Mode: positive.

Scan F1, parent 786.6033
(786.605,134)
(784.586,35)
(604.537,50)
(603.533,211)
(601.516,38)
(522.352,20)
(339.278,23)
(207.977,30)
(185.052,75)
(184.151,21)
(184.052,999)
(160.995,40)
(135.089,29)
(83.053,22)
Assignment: Tentative composition C44H85NO8P+. Likely class: Glycerophospholipids. Estimated probability 0.54. Observed at 4.5 min.
Fragment ions: m/z 786.605 C44H85NO8P+ (precursor) | m/z 603.533 C39H71O4+ (loss of C5H14NO4P)

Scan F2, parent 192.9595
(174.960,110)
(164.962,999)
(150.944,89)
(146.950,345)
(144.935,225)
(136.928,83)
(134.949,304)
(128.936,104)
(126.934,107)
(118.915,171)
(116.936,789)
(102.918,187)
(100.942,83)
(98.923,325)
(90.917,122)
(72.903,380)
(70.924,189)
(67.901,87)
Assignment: Reads as inorganic or metal-containing ion. Estimated probability 0.80. Observed at 9.7 min.

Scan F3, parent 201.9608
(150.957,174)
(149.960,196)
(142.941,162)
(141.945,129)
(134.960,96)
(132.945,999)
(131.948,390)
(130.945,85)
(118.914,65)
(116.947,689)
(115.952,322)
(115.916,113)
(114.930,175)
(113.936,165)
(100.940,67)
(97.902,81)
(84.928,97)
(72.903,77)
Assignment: Reads as inorganic or metal-containing ion. Estimated probability 0.80. Observed at 9.7 min.

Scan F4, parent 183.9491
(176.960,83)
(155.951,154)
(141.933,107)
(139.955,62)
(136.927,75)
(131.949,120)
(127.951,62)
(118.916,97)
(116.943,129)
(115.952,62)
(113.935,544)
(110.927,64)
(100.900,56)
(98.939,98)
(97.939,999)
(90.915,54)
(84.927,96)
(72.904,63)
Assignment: Reads as inorganic or metal-containing ion. Estimated probability 0.80. Observed at 9.8 min.

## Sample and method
Organism: Amanita smithiana
Instrument: impact HD
Sample: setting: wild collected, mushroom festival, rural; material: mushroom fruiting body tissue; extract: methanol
Study: Mount Pisgah Mushrooms 2019 Samples
